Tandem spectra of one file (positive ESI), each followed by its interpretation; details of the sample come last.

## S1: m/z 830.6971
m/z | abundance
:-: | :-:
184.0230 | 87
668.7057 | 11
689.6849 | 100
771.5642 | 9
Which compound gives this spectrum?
The ion is C48H97NO7P+. Retention time: 63.5 min.

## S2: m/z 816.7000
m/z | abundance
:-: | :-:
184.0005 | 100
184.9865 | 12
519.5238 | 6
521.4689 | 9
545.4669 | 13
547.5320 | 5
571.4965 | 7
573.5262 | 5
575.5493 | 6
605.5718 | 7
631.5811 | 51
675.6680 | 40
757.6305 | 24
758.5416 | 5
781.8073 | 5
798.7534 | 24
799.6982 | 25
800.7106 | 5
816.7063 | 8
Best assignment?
Ion formula probably C51H94NO6+. This scan alone may not settle the call. Confidence 0.72. Retention time: 63.5 min.
Annotated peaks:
- 816.7063 C51H94NO6+ precursor
- 799.6982 C51H93NO5+•
- 757.6305 C48H85O6+ (loss of C3H9N)
- 675.6680 C48H85N+•
- 184.0005 C7H4O6+•

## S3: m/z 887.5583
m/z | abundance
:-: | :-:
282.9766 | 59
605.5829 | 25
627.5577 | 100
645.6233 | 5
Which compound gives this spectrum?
Tentatively the lipid PI 38:4 (C47H83O13P, [M+H]+). This scan alone may not settle the call. Confidence 0.70. Retention time: 63.6 min.
Annotated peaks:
- 605.5829 C40H77O3+

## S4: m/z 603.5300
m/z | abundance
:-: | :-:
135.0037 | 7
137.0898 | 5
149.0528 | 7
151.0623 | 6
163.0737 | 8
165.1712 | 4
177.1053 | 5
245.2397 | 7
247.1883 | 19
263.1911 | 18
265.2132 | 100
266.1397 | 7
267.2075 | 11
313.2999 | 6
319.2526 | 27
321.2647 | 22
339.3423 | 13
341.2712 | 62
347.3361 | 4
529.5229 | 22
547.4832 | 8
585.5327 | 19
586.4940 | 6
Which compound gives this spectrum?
Ion formula probably C39H71O4+. This scan alone may not settle the call. Retention time: 63.7 min.

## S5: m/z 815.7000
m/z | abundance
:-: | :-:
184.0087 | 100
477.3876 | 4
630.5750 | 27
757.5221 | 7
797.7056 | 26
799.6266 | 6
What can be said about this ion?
Ion formula probably C47H96N2O6P+. This scan alone may not settle the call. Retention time: 63.7 min.

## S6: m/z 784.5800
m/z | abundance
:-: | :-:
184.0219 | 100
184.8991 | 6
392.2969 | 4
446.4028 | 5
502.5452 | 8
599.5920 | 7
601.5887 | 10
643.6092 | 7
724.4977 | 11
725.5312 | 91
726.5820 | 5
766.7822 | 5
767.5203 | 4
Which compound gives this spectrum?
Ion formula probably C44H83NO8P+. This scan alone may not settle the call. Confidence 0.63. Retention time: 63.8 min.
Annotated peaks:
- 725.5312 C41H76NO7P+•
- 724.4977 C41H73O8P+•
- 601.5887 C41H77O2+
- 599.5920 C38H79O4+

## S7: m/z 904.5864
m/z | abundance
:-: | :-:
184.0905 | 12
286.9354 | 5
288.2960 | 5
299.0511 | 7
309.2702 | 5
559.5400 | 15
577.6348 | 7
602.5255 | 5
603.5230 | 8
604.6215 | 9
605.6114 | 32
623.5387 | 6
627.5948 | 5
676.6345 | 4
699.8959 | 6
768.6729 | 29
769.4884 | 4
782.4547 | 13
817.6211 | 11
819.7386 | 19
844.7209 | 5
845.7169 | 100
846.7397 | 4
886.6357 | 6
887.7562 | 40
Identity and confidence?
Ion formula probably C47H87NO13P+. Some main peaks are unassigned, so the spectrum may be mixed. Retention time: 64.0 min.

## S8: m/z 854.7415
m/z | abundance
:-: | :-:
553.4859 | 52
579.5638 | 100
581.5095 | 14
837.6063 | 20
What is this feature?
The ion is C51H100NO8+. This scan alone may not settle the call. Retention time: 64.1 min.

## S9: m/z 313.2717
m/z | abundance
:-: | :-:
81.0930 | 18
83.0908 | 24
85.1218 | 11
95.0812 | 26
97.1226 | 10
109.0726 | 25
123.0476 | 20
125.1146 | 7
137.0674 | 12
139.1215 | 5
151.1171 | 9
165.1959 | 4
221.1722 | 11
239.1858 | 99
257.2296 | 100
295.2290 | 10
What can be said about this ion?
The ion is C19H37O3+. This scan alone may not settle the call. Some main peaks are unassigned, so the spectrum may be mixed. Retention time: 64.1 min.

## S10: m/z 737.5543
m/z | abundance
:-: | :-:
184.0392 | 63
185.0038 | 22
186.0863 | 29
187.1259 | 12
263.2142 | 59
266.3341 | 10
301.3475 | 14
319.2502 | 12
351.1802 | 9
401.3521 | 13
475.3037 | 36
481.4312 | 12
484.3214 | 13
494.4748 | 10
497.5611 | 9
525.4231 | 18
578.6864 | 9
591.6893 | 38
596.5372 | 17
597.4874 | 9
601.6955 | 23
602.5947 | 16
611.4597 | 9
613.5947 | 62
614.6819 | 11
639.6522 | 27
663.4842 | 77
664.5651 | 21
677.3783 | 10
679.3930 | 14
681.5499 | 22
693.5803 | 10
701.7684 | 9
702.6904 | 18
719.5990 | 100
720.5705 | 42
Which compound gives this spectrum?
Ion formula probably C42H78N2O6P+. This scan alone may not settle the call. Retention time: 64.1 min.

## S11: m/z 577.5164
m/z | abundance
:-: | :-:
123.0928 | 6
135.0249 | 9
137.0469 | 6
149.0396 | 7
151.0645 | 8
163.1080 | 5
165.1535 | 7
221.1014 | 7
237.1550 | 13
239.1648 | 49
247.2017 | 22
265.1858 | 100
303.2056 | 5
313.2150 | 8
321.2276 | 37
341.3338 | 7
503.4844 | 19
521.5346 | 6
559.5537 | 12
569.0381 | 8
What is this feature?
The ion is C37H69O4+. This scan alone may not settle the call. Retention time: 64.3 min.

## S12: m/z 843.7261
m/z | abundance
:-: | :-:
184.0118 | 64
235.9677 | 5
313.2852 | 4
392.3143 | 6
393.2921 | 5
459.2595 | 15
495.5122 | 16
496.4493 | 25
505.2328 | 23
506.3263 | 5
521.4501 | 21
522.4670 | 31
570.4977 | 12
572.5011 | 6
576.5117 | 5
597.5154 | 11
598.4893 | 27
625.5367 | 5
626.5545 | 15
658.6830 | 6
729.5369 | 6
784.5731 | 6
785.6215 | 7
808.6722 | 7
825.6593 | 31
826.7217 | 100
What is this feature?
Tentatively the lipid SM 44:1;O2 (C49H100N2O6P, [M]+). Confidence 0.56. Retention time: 64.3 min.
Annotated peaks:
- 658.6830 C45H88NO+
- 576.5117 C33H71NO4P+
- 570.4977 C34H69NO3P+
- 495.5122 C33H67O2+
- 392.3143 C24H42NO3+
- 313.2852 C18H37N2O2+

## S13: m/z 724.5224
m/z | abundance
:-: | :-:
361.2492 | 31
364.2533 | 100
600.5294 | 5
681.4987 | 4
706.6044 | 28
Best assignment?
Ion formula probably C41H75NO7P+. Retention time: 64.5 min.

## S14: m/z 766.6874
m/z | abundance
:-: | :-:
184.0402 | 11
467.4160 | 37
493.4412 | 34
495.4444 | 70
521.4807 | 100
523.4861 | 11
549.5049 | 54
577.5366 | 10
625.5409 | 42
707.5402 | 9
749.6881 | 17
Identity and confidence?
Ion formula probably C47H92NO6+. Retention time: 64.5 min.

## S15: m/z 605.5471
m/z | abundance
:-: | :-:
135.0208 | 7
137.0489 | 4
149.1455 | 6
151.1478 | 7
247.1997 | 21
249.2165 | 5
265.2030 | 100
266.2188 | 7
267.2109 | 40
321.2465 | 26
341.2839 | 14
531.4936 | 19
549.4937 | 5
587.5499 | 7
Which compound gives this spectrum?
Ion formula probably C39H73O4+. This scan alone may not settle the call. Retention time: 64.6 min.

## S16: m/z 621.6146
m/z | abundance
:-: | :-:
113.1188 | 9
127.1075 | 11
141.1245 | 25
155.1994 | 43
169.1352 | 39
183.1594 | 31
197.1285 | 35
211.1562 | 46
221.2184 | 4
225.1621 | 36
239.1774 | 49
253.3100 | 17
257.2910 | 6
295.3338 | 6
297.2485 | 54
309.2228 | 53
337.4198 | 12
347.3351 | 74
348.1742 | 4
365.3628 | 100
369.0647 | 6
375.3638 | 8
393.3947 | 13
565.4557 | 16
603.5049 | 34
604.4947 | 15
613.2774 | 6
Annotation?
Ion formula probably C41H81O3+. This scan alone may not settle the call. Some main peaks are unassigned, so the spectrum may be mixed. Retention time: 64.6 min.

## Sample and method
Source: Homo sapiens
Acquired on: LTQ Orbitrap Velos
Preparation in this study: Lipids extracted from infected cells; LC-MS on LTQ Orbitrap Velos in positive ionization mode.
Strain: 2B4
Treatment: icSARS-CoV infection
Time: 0 h post-infection
Material: cells
Dose: MOI 5
Method: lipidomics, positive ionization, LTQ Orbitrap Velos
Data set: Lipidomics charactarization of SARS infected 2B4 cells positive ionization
